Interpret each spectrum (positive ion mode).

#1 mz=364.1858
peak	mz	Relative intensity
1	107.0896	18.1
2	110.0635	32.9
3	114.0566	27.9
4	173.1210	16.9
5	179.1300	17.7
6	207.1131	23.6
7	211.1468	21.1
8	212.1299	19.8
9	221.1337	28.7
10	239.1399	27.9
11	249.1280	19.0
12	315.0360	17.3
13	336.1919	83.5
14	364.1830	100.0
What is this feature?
Neutral losses: CO to 336.1919. No formula scored well. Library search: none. RT 222 s.

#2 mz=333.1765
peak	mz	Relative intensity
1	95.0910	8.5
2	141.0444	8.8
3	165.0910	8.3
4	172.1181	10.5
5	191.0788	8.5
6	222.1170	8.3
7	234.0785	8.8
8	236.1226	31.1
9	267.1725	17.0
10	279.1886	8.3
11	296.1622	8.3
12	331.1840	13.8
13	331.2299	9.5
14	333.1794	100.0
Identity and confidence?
Tentative composition C16H26N2NaO4+. A better scan would help confirm this. RT 225 s.

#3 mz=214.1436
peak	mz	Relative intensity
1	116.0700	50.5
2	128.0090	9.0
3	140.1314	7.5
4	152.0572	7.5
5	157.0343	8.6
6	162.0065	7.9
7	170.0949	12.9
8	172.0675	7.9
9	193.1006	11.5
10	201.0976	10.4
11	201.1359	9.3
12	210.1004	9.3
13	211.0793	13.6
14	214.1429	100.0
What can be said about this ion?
Tentative composition C11H20NO3+. RT 225 s.

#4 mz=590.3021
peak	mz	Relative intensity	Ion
1	120.0786	19.3
2	185.0710	16.0
3	213.1209	100.0
4	215.1378	16.3
5	253.0584	13.3	C11H11NO6+•
6	262.1080	14.0
7	286.1350	17.0
8	326.1481	15.0	C10H24N5O5S+
9	360.1497	16.7	C17H22N5O2S+
10	360.1914	18.0
11	461.2174	25.0	C26H29N4O4+
12	510.5920	15.7
13	588.3673	17.3
14	590.3035	77.7	C29H44N5O6S+ precursor
What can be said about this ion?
Tentative composition C29H44N5O6S+. A better scan would help confirm this. RT 227 s.
Ranked candidates for C29H43N5O6S [M+H]+: CSCCC(NC(=O)C(N)C(C)C)C(=O)NC(Cc1ccccc1)C(=O)N1CCCC1C(=O)N1CCCC1C(=O)O (in silico), p=13% | other, p=87%

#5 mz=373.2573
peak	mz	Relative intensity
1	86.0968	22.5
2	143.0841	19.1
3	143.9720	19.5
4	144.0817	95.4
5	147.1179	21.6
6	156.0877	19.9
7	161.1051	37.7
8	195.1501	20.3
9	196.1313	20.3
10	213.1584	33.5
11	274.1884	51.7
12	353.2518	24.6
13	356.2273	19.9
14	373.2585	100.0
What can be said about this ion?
Tentative composition C21H33N4O2+. A better scan would help confirm this. RT 228 s.

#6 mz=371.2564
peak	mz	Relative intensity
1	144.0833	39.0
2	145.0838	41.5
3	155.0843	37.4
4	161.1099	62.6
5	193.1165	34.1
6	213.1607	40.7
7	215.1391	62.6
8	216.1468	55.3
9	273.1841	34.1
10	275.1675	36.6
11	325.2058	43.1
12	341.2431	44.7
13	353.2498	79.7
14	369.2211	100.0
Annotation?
No formula scored well. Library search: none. RT 230 s.

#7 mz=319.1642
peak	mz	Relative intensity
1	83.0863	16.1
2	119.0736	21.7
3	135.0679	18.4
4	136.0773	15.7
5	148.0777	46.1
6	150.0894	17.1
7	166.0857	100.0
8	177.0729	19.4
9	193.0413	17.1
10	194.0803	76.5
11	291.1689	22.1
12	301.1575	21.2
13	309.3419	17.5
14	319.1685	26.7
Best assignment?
Tentative composition C17H23N2O4+. RT 231 s.

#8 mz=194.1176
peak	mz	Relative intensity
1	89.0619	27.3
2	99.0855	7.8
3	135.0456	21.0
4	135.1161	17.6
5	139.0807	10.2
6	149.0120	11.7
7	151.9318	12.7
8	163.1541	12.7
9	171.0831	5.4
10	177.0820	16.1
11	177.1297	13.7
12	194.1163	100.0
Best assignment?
Tentative composition C11H16NO2+. A better scan would help confirm this. RT 232 s.

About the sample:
Sample origin: Mus musculus
Mass spectrometer: maXis
Sample: method: reverse phase C18, ESI positive, maXis Impact HD; extract: ethanol-water (9:1); strain: C57Bl/6; treatment: high-fat diet; time: 11 months; antibiotics: none; health: Colon, NASH, obese, no IgA; genotype: Iga knockout; material: feces
Title: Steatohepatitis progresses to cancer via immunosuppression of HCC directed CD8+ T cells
